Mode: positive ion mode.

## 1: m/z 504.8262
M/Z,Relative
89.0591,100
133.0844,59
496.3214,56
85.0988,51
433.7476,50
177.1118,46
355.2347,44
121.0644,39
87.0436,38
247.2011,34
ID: Small ions: 121.0644 C8H9O+, 89.0591 C4H9O2+, 87.0436 C4H7O2+. Commonly read as 89.0591 (polyethylene glycol unit), though other structures fit. Retention 378 s.

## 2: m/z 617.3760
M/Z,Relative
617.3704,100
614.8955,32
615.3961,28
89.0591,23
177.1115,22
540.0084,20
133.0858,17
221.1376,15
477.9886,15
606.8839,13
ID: Small ions: 133.0858 C6H13O3+, 89.0591 C4H9O2+. Commonly read as 133.0858 (polyethylene glycol unit), 89.0591 (polyethylene glycol unit), though other structures fit. Retention 374 s.

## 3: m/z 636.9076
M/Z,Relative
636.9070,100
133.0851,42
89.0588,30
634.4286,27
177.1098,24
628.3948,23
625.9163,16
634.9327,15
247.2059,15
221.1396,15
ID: Small ions: 133.0851 C6H13O3+, 89.0588 C4H9O2+. Commonly read as 133.0851 (polyethylene glycol unit), 89.0588 (polyethylene glycol unit), though other structures fit. Retention 375 s.

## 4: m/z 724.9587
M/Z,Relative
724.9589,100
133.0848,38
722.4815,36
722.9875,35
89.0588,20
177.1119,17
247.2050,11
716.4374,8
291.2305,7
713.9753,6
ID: Small ions: 89.0588 C4H9O2+. Commonly read as 89.0588 (polyethylene glycol unit), though other structures fit. Retention 373 s.

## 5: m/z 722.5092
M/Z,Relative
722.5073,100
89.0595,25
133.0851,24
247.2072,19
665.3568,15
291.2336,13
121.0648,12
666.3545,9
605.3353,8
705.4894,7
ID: Small ions: 133.0851 C6H13O3+, 89.0595 C4H9O2+. Commonly read as 133.0851 (polyethylene glycol unit), 89.0595 (polyethylene glycol unit), though other structures fit. Retention 381 s.

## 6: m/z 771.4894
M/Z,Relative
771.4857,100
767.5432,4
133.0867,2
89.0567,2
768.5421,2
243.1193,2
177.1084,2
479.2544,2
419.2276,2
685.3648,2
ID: Best ion formula, uncertain: C39H72NaO13+. A better scan would help confirm this. Retention 381 s.

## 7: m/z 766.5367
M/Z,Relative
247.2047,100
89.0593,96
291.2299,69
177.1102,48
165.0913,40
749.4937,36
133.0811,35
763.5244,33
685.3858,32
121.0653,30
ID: Small ions: 89.0593 C4H9O2+. Commonly read as 89.0593 (polyethylene glycol unit), though other structures fit. Retention 381 s.

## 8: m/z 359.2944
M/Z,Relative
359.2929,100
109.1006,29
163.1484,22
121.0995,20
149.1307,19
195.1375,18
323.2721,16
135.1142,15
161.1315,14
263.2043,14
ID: Composition C24H39O2+; not identified further. A better scan would help confirm this. Retention 376 s.

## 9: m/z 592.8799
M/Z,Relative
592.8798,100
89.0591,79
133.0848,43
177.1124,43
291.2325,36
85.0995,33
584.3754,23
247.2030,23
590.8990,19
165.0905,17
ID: Small ions: 165.0905 C10H13O2+, 89.0591 C4H9O2+. Commonly read as 89.0591 (polyethylene glycol unit), though other structures fit. Retention 375 s.

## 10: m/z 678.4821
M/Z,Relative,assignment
678.4777,100,C35H68NO11+ precursor
247.2068,25,
133.0844,20,C6H13O3+
291.2292,19,C19H31O2+
89.0577,18,
661.4495,18,C35H65O11+ (loss of NH3)
177.1130,10,C11H15NO+•
85.1004,9,C6H13+
248.2141,8,
147.0796,7,C10H11O+
ID: Best ion formula, uncertain: C35H68NO11+. Retention 382 s.

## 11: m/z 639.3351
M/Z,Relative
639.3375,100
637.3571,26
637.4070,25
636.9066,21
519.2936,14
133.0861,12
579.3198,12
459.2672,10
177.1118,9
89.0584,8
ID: Unknown. Retention 378 s.

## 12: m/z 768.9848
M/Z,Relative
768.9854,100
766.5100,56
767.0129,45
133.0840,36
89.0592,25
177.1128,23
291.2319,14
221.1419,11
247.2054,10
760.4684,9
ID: Small ions: 89.0592 C4H9O2+. Commonly read as 89.0592 (polyethylene glycol unit), though other structures fit. Retention 373 s.

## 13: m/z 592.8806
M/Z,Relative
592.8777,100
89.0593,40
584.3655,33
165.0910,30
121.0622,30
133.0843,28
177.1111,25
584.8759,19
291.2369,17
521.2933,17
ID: Small ions: 89.0593 C4H9O2+. Commonly read as 89.0593 (polyethylene glycol unit), though other structures fit. Retention 376 s.

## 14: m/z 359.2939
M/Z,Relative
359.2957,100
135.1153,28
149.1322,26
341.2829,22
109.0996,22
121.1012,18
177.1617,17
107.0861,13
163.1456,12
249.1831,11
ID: Tentative formulas, best first: C24H39O2+ (44% of fragment height). Assuming C24H39O2+: peaks explained: 341.2829 C24H37O+, 249.1831 C16H25O2+, 149.1322 C11H17+, 135.1153 C10H15+, 121.1012 C9H13+, 109.0996 C8H13+. Retention 377 s.

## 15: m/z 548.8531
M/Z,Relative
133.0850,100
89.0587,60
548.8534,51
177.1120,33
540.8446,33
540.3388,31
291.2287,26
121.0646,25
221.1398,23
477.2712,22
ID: Small ions: 133.0850 C6H13O3+, 121.0646 C8H9O+, 89.0587 C4H9O2+. Commonly read as 133.0850 (polyethylene glycol unit), 89.0587 (polyethylene glycol unit), though other structures fit. Retention 377 s.

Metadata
Species: Homo sapiens
MS platform: maXis impact HD
Run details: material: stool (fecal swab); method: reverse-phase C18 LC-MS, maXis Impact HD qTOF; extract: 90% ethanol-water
Project: American Gut Phase 1 - Metabolomics
MassIVE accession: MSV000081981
